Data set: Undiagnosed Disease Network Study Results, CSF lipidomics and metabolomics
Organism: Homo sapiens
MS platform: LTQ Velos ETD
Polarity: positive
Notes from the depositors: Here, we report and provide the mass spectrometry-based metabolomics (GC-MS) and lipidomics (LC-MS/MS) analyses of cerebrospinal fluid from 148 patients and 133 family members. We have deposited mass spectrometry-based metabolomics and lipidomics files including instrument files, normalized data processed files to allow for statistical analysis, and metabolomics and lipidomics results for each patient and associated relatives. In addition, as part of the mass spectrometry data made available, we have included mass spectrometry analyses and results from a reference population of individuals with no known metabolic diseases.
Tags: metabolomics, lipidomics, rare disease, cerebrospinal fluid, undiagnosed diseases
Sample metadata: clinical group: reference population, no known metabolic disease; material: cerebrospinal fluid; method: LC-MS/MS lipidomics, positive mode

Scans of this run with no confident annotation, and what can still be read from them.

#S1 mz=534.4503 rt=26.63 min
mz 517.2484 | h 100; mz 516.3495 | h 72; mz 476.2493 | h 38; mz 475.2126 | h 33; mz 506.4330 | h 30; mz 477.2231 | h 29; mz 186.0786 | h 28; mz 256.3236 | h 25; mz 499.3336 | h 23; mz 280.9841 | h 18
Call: Tentative composition C33H60NO4+. A better scan would help confirm this.

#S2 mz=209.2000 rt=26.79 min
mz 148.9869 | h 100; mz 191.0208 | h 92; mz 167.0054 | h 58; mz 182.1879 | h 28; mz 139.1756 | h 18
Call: Tentative composition C13H25N2+. A better scan would help confirm this. Much of the strong signal is not assigned to this ion.

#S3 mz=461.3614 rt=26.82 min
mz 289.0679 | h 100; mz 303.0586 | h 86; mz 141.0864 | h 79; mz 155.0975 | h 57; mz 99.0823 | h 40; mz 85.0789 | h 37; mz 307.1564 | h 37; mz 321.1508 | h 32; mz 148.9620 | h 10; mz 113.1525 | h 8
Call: Tentative composition C29H49O4+. A better scan would help confirm this. Much of the strong signal is not assigned to this ion.

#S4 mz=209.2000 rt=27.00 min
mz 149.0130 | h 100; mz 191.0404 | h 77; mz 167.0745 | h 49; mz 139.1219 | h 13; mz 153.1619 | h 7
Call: Tentative composition C13H25N2+. A better scan would help confirm this. Much of the strong signal is not assigned to this ion.

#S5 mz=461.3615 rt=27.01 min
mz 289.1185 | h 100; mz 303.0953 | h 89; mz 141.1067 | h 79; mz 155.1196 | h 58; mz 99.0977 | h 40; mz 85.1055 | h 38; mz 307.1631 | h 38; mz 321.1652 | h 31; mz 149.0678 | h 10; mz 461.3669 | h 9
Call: Tentative composition C29H49O4+. This ion alone may not settle the call. Much of the strong signal is not assigned to this ion.

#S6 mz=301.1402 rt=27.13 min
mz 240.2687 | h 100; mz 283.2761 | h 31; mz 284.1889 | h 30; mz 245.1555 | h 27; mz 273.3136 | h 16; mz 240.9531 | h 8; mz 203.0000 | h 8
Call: Tentative composition C16H22NaO4+. A better scan would help confirm this.

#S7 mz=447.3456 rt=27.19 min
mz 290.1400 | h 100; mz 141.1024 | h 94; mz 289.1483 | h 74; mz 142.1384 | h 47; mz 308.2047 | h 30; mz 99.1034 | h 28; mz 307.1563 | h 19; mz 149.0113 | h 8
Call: Tentative composition C28H47O4+. A better scan would help confirm this. Much of the strong signal is not assigned to this ion.

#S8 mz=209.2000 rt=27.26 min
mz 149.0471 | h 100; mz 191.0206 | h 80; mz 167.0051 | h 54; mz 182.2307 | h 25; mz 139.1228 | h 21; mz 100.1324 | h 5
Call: Ion formula C13H25N2+; adduct and structure open. A better scan would help confirm this. Much of the strong signal is not assigned to this ion.

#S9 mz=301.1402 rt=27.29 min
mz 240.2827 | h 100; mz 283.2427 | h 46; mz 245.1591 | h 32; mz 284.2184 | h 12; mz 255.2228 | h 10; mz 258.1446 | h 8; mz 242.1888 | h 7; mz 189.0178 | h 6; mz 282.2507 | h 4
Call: Tentative composition C16H22NaO4+.

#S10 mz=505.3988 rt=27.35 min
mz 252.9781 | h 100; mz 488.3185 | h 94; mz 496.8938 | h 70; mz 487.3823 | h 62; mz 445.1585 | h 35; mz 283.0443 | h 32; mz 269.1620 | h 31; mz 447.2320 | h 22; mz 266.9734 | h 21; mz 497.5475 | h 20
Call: Tentative composition C30H53N2O4+. A better scan would help confirm this. Much of the strong signal is not assigned to this ion.

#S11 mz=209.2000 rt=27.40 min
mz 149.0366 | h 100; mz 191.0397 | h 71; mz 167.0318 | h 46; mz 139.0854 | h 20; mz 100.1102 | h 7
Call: Tentative composition C13H25N2+. A better scan would help confirm this. Much of the strong signal is not assigned to this ion.

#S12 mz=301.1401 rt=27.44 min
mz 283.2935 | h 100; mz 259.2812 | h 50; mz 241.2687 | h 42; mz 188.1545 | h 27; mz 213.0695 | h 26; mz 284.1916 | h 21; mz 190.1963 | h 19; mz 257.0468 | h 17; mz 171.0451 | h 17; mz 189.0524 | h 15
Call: Ion formula C16H22NaO4+; adduct and structure open. A better scan would help confirm this.

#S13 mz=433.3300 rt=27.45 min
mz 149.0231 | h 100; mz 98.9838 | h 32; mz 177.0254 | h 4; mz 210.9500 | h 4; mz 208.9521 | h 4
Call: Tentative composition C27H45O4+. Estimated probability 0.58.
Fragment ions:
149.0231: C8H5O3+
Candidates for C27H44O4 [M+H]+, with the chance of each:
2-O-decyl 1-O-nonyl benzene-1,2-dicarboxylate, CCCCCCCCCCOC(=O)c1ccccc1C(=O)OCCCCCCCCC, p=0.16
other, p=0.84

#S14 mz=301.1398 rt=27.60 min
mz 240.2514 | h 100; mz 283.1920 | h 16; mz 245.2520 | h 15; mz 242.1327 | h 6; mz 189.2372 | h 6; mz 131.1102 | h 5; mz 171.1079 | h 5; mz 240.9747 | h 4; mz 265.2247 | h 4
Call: Ion formula C16H22NaO4+; adduct and structure open. This ion alone may not settle the call.

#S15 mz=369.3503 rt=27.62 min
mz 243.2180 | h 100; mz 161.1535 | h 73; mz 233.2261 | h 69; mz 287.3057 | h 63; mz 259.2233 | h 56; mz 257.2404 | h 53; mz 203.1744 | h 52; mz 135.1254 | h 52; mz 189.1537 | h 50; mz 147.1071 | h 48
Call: Ion formula C27H45+; adduct and structure open. A better scan would help confirm this. Much of the strong signal is not assigned to this ion.

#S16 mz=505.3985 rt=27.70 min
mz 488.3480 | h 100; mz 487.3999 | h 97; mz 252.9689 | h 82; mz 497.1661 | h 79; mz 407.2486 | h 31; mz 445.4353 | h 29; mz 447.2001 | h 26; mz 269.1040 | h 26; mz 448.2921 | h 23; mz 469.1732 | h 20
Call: Tentative composition C30H53N2O4+. A better scan would help confirm this. Much of the strong signal is not assigned to this ion.

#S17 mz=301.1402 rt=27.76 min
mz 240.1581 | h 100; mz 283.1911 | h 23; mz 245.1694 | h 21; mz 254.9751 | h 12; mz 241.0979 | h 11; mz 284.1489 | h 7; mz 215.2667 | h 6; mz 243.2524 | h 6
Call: Tentative composition C16H22NaO4+. A better scan would help confirm this.

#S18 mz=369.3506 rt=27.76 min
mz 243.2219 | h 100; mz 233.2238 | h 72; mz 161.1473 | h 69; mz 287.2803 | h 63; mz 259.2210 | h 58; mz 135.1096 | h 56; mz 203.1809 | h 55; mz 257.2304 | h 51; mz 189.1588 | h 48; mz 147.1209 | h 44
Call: Tentative composition C27H45+. A better scan would help confirm this. Much of the strong signal is not assigned to this ion.

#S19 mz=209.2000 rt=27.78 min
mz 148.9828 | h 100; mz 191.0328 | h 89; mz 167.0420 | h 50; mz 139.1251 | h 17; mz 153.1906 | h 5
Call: Tentative composition C13H25N2+. A better scan would help confirm this. Much of the strong signal is not assigned to this ion.

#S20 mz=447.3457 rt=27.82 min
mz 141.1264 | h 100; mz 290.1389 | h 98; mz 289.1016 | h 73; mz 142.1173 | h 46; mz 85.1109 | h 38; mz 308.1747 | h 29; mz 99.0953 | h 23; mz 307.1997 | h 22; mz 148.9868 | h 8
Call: Tentative composition C28H47O4+. A better scan would help confirm this. Much of the strong signal is not assigned to this ion.

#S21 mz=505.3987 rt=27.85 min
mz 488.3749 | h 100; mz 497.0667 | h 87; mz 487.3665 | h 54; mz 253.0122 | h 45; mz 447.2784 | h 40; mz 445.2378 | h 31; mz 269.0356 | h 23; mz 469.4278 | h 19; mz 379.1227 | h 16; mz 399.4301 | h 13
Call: Tentative composition C30H53N2O4+.

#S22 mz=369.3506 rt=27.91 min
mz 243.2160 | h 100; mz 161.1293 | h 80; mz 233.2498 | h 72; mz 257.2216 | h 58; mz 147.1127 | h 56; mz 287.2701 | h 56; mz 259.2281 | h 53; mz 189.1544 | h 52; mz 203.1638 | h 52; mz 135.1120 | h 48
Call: Tentative composition C27H45+. A better scan would help confirm this. Much of the strong signal is not assigned to this ion.

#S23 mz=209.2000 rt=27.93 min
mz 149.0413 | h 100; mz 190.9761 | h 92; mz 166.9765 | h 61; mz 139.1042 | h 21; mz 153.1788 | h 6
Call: Tentative composition C13H25N2+. A better scan would help confirm this. Much of the strong signal is not assigned to this ion.

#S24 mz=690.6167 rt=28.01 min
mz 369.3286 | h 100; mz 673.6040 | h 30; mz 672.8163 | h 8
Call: Tentative composition C47H80NO2+. A better scan would help confirm this. Much of the strong signal is not assigned to this ion.

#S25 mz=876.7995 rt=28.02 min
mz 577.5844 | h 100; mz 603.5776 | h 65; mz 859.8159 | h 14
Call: Tentative composition C55H106NO6+. A better scan would help confirm this.

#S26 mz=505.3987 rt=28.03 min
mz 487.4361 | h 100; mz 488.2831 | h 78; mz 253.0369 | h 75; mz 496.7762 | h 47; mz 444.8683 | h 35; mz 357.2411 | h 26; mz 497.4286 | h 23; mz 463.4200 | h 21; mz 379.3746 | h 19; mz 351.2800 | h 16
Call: Ion formula C30H53N2O4+; adduct and structure open. A better scan would help confirm this.

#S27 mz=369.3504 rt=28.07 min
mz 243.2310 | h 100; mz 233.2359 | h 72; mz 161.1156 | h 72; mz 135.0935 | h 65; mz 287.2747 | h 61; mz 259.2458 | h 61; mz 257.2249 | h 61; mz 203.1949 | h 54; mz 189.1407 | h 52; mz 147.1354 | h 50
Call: Tentative composition C27H45+. A better scan would help confirm this. Much of the strong signal is not assigned to this ion.

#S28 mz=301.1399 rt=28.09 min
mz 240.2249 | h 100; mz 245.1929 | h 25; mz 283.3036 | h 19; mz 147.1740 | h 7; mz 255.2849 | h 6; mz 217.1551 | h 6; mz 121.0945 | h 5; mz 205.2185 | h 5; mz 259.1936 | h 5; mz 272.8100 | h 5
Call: Tentative composition C16H22NaO4+.

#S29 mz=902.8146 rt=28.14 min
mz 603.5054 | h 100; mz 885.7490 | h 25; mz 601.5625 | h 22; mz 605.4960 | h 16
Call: Tentative composition C57H108NO6+. Much of the strong signal is not assigned to this ion.

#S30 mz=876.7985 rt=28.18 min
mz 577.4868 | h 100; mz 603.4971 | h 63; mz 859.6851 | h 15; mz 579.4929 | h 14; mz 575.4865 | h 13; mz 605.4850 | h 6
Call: Tentative composition C55H106NO6+.

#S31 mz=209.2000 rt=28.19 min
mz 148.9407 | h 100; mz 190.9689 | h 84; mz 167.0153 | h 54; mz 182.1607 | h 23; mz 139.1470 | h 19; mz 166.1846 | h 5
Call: Tentative composition C13H25N2+. A better scan would help confirm this. Much of the strong signal is not assigned to this ion.

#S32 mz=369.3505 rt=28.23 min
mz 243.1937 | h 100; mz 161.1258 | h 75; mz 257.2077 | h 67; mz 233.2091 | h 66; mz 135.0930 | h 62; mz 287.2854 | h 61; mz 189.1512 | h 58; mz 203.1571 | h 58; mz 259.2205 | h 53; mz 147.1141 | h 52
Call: Ion formula C27H45+; adduct and structure open. A better scan would help confirm this. Much of the strong signal is not assigned to this ion.

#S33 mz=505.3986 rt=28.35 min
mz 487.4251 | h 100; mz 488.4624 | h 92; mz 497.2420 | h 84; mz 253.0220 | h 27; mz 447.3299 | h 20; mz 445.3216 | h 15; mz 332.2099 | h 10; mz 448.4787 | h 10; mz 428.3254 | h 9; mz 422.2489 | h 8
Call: Tentative composition C30H53N2O4+. A better scan would help confirm this. Much of the strong signal is not assigned to this ion.

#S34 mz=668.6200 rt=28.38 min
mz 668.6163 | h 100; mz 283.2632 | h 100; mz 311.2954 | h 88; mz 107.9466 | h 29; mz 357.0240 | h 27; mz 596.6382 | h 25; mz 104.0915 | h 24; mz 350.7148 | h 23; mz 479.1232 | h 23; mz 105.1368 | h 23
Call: Tentative composition C41H82NO5+. A better scan would help confirm this.
